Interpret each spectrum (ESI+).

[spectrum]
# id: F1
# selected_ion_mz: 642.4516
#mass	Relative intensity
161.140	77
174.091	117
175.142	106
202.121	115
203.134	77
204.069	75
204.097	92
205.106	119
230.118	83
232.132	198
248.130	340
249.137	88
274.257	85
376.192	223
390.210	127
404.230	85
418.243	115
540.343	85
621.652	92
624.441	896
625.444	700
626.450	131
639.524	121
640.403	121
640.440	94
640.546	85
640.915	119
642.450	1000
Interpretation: Tentative composition C42H60NO4+. Eluted at 13.5 min.

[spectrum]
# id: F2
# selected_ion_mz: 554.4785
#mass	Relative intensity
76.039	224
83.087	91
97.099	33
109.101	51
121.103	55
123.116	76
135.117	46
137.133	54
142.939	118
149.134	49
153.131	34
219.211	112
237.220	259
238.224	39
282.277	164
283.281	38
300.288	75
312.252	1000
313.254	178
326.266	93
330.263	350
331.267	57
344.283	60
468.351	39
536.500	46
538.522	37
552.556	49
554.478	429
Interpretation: Tentatively CC(C)CCCCCCCCCCCC(=O)OC(CCCCCCCCCCC(C)C)CC(=O)NCC(=O)O or a related isomer (C33H63NO5, [M+H]+). Likely class: Carboxylic acids and derivatives. (p = 0.52). Eluted at 13.5 min.
Candidates for C33H63NO5 [M+H]+, with the chance of each: 0.17 Topostin B-553, CCCCCCCCCCCCCC(CC(=O)NCC(=O)O)OC(=O)CCCCCCCCCCCC(C)C; 0.14 CC(C)CCCCCCCCCCCC(=O)OC(CCCCCCCCCCC(C)C)CC(=O)NCC(=O)O; 0.69 none of these
Fragment ions: 554.478 = C33H64NO5+ precursor; 330.263 = C18H36NO4+; 312.252 = C18H34NO3+; 300.288 = C18H38NO2+; 282.277 = C18H36NO+; 237.220 = C16H29O+; 219.211 = C16H27+; 137.133 = C10H17+; 135.117 = C10H15+; 123.116 = C9H15+; 109.101 = C8H13+; 76.039 = C2H6NO2+

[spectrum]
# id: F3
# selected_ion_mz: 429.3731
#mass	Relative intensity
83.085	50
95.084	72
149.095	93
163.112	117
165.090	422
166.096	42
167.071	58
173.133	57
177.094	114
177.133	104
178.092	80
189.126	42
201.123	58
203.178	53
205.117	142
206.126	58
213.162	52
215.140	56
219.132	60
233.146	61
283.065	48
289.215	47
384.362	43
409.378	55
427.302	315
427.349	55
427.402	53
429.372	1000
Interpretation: The ion is C29H49O2+. A better scan would help confirm this. Eluted at 13.5 min.

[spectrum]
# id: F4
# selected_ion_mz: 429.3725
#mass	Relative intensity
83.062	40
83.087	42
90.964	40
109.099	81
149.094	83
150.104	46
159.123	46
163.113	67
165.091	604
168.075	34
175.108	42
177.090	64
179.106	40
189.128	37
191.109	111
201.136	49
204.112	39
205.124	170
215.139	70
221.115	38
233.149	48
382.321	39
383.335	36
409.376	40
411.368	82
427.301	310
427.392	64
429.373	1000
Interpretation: The ion is C29H49O2+. Eluted at 13.5 min.

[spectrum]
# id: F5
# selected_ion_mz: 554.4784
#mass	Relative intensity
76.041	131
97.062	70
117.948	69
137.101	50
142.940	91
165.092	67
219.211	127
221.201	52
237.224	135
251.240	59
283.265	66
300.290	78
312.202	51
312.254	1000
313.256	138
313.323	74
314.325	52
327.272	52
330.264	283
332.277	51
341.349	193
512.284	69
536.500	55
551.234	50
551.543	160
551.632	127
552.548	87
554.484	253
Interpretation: Tentative composition C33H64NO5+. A better scan would help confirm this. (p = 0.73). Eluted at 13.5 min.
Candidates for C33H63NO5 [M+H]+, with the chance of each: 0.09 Topostin B-553, CCCCCCCCCCCCCC(CC(=O)NCC(=O)O)OC(=O)CCCCCCCCCCCC(C)C; 0.05 2-(9-tetradecanoyloxyheptadecanoylamino)acetic acid, CCCCCCCCCCCCCC(=O)OC(CCCCCCCC)CCCCCCCC(=O)NCC(=O)O; 0.04 2-(7-nonadecanoyloxydodecanoylamino)acetic acid, CCCCCCCCCCCCCCCCCCC(=O)OC(CCCCC)CCCCCC(=O)NCC(=O)O; 0.04 2-(9-undecanoyloxyicosanoylamino)acetic acid, CCCCCCCCCCCC(CCCCCCCC(=O)NCC(=O)O)OC(=O)CCCCCCCCCC; 0.03 2-(9-decanoyloxyhenicosanoylamino)acetic acid, CCCCCCCCCCCCC(CCCCCCCC(=O)NCC(=O)O)OC(=O)CCCCCCCCC; 0.75 none of these
Fragment ions: 330.264 = C18H36NO4+; 312.254 = C18H34NO3+; 300.290 = C18H38NO2+; 219.211 = C16H27+

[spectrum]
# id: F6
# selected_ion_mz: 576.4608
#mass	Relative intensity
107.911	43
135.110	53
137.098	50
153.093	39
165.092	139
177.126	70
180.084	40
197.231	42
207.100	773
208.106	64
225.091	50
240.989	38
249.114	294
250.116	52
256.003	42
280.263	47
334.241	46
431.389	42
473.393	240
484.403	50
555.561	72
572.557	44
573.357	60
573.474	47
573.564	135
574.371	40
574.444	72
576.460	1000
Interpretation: Tentatively CC(C)CCCCCCCCCCCC(=O)OC(CCCCCCCCCCC(C)C)CC(=O)NCC(=O)O or a related isomer (C33H63NO5, [M+Na]+). This ion alone may not settle the call. (p = 0.50). Eluted at 13.5 min.
Fragment ions: 576.460 = C33H63NNaO5+ precursor; 280.263 = C18H34NO+; 207.100 = C12H15O3+; 165.092 = C10H13O2+

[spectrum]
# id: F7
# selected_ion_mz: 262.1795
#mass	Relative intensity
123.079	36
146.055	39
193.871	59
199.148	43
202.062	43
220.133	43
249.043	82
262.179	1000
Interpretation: Ion C16H24NO2+, likely [M+H]+ of C16H23NO2; structure open. Eluted at 13.5 min.

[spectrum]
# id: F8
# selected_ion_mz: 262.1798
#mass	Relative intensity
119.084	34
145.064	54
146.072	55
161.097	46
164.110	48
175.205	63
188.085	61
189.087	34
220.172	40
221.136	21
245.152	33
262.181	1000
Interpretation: Tentative composition C16H24NO2+. Eluted at 13.6 min.

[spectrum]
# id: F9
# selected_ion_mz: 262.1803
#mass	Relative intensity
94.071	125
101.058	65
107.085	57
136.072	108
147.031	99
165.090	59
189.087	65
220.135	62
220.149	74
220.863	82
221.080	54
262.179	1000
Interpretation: Tentative composition C16H24NO2+. A better scan would help confirm this. Eluted at 13.6 min.

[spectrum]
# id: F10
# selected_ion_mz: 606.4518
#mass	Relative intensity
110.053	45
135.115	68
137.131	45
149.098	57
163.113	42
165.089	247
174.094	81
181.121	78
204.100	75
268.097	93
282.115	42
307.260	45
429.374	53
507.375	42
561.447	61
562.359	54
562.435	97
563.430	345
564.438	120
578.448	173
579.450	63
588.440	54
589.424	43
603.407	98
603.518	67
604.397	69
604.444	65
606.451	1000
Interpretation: Precursor loses NH3 to 589.424, H2O to 588.440. Eluted at 13.6 min.

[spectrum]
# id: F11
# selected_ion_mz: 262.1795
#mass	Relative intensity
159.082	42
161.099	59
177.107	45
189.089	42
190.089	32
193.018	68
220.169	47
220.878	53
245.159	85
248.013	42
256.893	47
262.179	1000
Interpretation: Tentative composition C16H24NO2+. Eluted at 13.6 min.

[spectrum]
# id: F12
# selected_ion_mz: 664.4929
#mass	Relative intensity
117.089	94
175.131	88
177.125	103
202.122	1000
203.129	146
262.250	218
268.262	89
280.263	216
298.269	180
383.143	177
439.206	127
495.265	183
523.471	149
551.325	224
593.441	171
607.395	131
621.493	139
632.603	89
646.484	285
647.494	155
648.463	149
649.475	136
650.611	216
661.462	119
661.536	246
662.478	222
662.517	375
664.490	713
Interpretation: Tentative composition C35H71NO8P+. A better scan would help confirm this. Eluted at 13.6 min.

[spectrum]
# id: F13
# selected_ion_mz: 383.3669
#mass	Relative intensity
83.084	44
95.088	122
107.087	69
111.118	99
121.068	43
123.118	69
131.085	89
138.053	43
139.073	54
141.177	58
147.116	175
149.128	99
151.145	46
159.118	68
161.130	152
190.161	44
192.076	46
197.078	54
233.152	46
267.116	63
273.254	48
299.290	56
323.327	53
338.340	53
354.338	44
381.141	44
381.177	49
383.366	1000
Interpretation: The ion is C28H47+. A better scan would help confirm this. Eluted at 13.6 min.

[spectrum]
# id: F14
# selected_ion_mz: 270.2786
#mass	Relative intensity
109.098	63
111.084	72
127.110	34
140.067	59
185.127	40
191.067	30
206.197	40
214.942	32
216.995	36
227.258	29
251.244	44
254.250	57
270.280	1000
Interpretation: Tentative composition C17H36NO+. A better scan would help confirm this. Eluted at 13.7 min.

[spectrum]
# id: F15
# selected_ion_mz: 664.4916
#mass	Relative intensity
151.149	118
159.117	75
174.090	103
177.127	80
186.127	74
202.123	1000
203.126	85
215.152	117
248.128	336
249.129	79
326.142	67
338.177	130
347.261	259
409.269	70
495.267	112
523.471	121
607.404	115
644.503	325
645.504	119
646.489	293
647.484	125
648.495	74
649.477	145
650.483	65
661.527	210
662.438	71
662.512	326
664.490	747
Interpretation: A weak lead: PE 30:0, C35H70NO8P, [M+H]+. A better scan would help confirm this. (p = 0.69). Eluted at 13.7 min.
Fragment ions: 664.490 = C35H71NO8P+ precursor; 523.471 = C33H63O4+ (loss of C2H8NO4P); 409.269 = C20H42O6P+; 347.261 = C25H33N+•; 248.128 = C14H18NO3+; 202.123 = C13H16NO+; 186.127 = C13H16N+; 177.127 = C12H17O+; 174.090 = C11H12NO+; 159.117 = C12H15+; 151.149 = C11H19+

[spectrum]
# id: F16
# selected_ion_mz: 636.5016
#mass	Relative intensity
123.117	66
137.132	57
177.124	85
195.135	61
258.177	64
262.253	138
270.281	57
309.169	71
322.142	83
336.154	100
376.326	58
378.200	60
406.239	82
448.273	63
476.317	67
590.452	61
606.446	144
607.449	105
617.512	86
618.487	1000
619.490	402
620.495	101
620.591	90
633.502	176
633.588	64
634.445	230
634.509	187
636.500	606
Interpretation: Low-mass fragments fit 137.132 C10H17+, 123.117 C9H15+. Eluted at 13.7 min.

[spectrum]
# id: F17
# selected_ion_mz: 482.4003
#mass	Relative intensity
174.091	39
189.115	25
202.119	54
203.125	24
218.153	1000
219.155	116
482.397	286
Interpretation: Formula candidates: C32H52NO2+ (39% of fragment height). Eluted at 13.7 min.

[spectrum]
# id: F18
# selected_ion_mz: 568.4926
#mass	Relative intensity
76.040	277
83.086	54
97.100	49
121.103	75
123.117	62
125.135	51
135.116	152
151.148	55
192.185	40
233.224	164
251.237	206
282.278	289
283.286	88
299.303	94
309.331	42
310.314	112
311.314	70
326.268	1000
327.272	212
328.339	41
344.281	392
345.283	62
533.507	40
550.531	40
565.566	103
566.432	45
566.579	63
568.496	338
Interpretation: Ion C34H66NO5+, likely [M+H]+ of C34H65NO5; structure open. Likely class: Carboxylic acids and derivatives. A better scan would help confirm this. (p = 0.92). Eluted at 13.8 min.
Candidates for C34H65NO5 [M+H]+, with the chance of each: 0.30 CC(C)CCCCCCCCCCCC(=O)OC(CCCCCCCCCCCC(C)C)CC(=O)NCC(=O)O; 0.06 CCCCCCCCCCCCCCC(CC(=O)NCC(=O)O)OC(=O)CCCCCCCCCCCC(C)C; 0.64 none of these
Fragment ions: 568.496 = C34H66NO5+ precursor; 326.268 = C19H36NO3+; 282.278 = C18H36NO+; 251.237 = C17H31O+; 151.148 = C11H19+; 135.116 = C10H15+; 123.117 = C9H15+; 97.100 = C7H13+; 83.086 = C6H11+; 76.040 = C2H6NO2+

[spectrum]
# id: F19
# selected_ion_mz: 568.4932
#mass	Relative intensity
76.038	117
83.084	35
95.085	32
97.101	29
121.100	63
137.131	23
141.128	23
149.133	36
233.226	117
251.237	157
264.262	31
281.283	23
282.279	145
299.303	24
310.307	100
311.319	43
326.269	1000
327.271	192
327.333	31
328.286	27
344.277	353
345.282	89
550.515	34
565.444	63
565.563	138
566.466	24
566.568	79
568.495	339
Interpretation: Ion C34H66NO5+, likely [M+H]+ of C34H65NO5; structure open. A better scan would help confirm this. (p = 0.74). Eluted at 13.8 min.
Candidates for C34H65NO5 [M+H]+, with the chance of each: 0.12 CC(C)CCCCCCCCCCCC(=O)OC(CCCCCCCCCCCC(C)C)CC(=O)NCC(=O)O; 0.04 CCCCCCCCCCCCCCC(CC(=O)NCC(=O)O)OC(=O)CCCCCCCCCCCC(C)C; 0.03 2-(7-henicosanoyloxyundecanoylamino)acetic acid, CCCCCCCCCCCCCCCCCCCCC(=O)OC(CCCC)CCCCCC(=O)NCC(=O)O; 0.81 none of these
Fragment ions: 568.495 = C34H66NO5+ precursor; 326.269 = C19H36NO3+; 282.279 = C18H36NO+; 251.237 = C17H31O+; 233.226 = C17H29+; 121.100 = C9H13+

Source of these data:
Organism or sample type: Mus musculus
Mass spectrometer: maXis
Study: CalTech murine model autism study
Tags: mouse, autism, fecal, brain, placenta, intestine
